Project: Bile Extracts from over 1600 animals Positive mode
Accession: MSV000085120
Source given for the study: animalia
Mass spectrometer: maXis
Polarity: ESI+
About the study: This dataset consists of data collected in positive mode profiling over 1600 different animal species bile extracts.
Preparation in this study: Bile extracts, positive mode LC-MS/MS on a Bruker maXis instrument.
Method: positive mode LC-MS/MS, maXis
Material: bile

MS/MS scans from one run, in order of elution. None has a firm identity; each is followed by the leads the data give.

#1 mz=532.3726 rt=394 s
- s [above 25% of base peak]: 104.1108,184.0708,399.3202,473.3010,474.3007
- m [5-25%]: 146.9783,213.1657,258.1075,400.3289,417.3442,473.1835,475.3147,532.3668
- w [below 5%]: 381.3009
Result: Tentatively the lipid LPC O-18:0 (C26H56NO6P, [M+Na]+). (p = 0.52).
Fragment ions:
  475.3147 C23H49NaO6P+
  474.3007 C22H46NNaO6P+
  473.3010 C23H47NaO6P+
  213.1657 C16H21+

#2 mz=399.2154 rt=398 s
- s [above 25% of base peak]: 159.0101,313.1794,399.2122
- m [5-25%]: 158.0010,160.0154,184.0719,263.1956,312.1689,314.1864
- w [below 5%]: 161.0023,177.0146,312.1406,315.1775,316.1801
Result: Best ion formula, uncertain: C19H36NaO5S+. (p = 0.71)

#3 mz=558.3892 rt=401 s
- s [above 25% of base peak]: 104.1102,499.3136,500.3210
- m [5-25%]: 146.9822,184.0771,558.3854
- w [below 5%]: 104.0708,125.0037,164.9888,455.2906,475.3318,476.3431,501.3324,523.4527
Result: Ion C28H58NNaO6P+, likely [M+Na]+ of C28H58NO6P; structure open. Likely class: Glycerophospholipids. (p = 0.90).
Fragment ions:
  558.3854 precursor
  499.3136 C25H49NaO6P+
  146.9822 C2H5NaO4P+

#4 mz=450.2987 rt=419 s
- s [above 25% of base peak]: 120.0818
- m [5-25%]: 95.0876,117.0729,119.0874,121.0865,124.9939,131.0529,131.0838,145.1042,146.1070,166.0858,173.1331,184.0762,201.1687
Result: Tentatively the lipid FA 20:5 amide of phenylalanine (C29H39NO3, [M+H]+). (p = 0.64).
Fragment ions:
  184.0762 C12H10NO+
  173.1331 C13H17+
  166.0858 C9H12NO2+
  120.0818 C8H10N+
  119.0874 C9H11+
  95.0876 C7H11+

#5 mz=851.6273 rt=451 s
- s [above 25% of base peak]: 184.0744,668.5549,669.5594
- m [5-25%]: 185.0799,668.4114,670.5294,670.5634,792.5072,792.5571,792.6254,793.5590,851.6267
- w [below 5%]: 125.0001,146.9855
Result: Best ion formula, uncertain: C48H88N2O8P+. This ion alone may not settle the call. (p = 0.74).
Fragment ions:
  851.6267 precursor
  793.5590 C44H78N2O8P+
  792.6254 C47H87NO6P+
  792.5571 C45H79NO8P+
  146.9855 C4H4O4P+

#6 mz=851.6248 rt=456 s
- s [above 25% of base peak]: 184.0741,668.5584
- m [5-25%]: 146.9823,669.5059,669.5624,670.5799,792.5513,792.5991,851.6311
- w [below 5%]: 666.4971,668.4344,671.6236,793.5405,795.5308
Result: Ion C48H88N2O8P+, likely [M+NH4]+ of C48H84NO8P; structure open. (p = 0.76).
Fragment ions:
  851.6311 precursor
  792.5991 C46H83NO7P+
  792.5513 C45H79NO8P+
  670.5799 C43H76NO4+
  184.0741 C5H15NO4P+

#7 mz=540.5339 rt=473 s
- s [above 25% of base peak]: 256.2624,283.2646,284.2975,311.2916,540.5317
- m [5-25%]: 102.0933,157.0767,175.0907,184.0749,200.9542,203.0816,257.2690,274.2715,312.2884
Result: Best ion formula, uncertain: C34H70NO3+. A better scan would help confirm this. (p = 0.76).
Fragment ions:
  540.5317 precursor
  312.2884 C19H38NO2+
  284.2975 C18H38NO+
  283.2646 C18H35O2+
  256.2624 C16H34NO+
  102.0933 C5H12NO+

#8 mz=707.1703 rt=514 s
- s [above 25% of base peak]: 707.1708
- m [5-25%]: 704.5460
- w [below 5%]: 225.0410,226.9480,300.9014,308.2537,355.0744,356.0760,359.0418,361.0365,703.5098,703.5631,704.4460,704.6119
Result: Reads as siloxane background ion. A better scan would help confirm this. (p = 0.93)

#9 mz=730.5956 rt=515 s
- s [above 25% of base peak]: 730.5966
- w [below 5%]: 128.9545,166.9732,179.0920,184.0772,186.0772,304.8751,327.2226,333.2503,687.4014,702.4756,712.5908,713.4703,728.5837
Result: Best ion formula, uncertain: C41H82N2O6P+. The selected precursor is its M+1 isotope peak.

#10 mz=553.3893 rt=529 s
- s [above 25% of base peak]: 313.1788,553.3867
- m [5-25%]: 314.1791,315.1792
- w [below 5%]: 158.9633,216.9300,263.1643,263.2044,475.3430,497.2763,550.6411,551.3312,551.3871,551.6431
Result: Best ion formula, uncertain: C30H58NaO5S+. (p = 0.71).
Fragment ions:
  553.3867 precursor
  313.1788 C15H30NaO3S+
Ranked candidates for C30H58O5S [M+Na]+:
  Didodecyl 3,3'-sulphinylbispropionate, CCCCCCCCCCCCOC(=O)CC[S+]([O-])CCC(=O)OCCCCCCCCCCCC: 0.37
  none of these: 0.63

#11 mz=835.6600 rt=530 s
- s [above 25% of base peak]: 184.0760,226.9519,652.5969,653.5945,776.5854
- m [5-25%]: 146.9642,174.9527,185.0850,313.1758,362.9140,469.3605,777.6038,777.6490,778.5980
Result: Best ion formula, uncertain: C47H93N2NaO6P+. A better scan would help confirm this. (p = 0.85).
Fragment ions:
  777.6490 C46H91NaO5P+

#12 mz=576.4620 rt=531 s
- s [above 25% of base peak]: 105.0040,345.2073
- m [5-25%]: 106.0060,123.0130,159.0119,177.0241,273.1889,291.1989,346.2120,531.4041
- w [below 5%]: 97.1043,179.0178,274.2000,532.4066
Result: Best ion formula, uncertain: C32H66NO5S+. Some main peaks are unassigned, so the spectrum may be mixed.

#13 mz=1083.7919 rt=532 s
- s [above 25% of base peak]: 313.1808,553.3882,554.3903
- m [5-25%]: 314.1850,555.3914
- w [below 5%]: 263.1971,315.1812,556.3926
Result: The ion is C60H116NaO10S2+. This ion alone may not settle the call. Some main peaks are unassigned, so the spectrum may be mixed.

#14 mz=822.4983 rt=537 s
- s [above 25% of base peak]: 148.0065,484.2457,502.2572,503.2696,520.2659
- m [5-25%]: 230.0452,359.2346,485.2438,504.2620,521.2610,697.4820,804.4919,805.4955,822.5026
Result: Tentatively the lipid PC 38:9 (C46H74NO8P, [M+Na]+). This ion alone may not settle the call. (p = 0.66).
Fragment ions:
  822.5026 precursor
  804.4919 C46H72NNaO7P+

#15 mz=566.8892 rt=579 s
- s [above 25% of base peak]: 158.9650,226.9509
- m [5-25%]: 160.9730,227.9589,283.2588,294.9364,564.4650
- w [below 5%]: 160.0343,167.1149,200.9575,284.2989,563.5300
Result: Reads as inorganic or metal-containing ion. (p = 0.80)

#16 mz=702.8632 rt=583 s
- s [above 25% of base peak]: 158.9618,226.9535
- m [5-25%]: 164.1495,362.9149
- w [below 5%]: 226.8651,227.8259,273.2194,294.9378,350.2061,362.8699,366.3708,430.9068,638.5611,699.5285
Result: Likely salt cluster ion: C7H14O21P2Na9+. A better scan would help confirm this. (p = 0.50)

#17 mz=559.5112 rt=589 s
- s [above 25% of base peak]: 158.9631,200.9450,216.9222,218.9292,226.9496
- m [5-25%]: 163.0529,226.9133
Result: Reads as inorganic or metal-containing ion. (p = 0.80)

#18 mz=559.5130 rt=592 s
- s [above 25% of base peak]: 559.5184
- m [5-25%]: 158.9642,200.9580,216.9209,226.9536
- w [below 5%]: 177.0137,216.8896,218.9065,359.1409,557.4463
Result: Reads as inorganic or metal-containing ion. (p = 0.80)

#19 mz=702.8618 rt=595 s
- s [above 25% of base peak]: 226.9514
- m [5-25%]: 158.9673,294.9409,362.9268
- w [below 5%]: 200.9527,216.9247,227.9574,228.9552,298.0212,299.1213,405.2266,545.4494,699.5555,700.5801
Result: Likely salt cluster ion: C7H14O21P2Na9+. A better scan would help confirm this. (p = 0.73)

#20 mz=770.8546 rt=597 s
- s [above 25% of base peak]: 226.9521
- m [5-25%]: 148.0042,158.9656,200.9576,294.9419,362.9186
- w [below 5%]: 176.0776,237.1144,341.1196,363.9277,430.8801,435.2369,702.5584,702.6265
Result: Likely salt cluster ion: C11H7O18F6Na10+. (p = 0.90)

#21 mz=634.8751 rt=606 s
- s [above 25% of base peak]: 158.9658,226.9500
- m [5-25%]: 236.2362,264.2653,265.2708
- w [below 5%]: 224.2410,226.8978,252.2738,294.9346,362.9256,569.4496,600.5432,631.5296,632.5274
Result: Reads as inorganic or metal-containing ion. (p = 0.80)

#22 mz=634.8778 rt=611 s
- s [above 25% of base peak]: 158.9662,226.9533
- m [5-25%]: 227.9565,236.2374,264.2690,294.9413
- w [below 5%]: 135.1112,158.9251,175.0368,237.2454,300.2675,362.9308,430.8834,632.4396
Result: Reads as inorganic or metal-containing ion. (p = 0.80)

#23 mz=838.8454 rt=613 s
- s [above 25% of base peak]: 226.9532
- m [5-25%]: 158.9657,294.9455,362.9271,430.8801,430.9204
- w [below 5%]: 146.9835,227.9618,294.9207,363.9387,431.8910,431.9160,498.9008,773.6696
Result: Likely salt cluster ion: C12H8O20F6Na11+. (p = 0.89)

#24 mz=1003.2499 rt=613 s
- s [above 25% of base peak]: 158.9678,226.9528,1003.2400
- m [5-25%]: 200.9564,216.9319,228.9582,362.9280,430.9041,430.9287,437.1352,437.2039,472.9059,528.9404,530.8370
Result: Reads as siloxane background ion. A better scan would help confirm this. (p = 0.93)

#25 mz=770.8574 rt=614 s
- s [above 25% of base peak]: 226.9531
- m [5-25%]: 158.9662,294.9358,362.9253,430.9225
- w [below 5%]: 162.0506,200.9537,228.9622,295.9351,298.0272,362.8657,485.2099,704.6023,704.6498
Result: Likely salt cluster ion: C11H7O18F6Na10+. (p = 0.90)

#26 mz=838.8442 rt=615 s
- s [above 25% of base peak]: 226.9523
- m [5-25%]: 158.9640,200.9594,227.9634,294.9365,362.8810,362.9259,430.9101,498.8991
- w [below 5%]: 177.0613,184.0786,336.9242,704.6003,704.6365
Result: Likely salt cluster ion: C12H8O20F6Na11+. (p = 0.89)

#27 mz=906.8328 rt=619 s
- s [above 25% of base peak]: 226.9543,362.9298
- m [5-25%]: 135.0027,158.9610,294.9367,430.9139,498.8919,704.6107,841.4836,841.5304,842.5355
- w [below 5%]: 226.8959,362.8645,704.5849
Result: Likely salt cluster ion: C13H13O26Na14+. A better scan would help confirm this. (p = 0.70)

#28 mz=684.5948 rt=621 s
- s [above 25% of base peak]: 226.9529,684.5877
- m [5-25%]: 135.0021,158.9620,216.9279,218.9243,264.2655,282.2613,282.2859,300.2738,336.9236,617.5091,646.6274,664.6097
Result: Reads as siloxane background ion. A better scan would help confirm this. (p = 0.92)

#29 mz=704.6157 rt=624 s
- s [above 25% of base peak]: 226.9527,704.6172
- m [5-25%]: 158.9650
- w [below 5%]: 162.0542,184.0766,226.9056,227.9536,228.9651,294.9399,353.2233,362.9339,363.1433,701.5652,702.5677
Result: Best ion formula, uncertain: C44H82NO5+. A better scan would help confirm this.
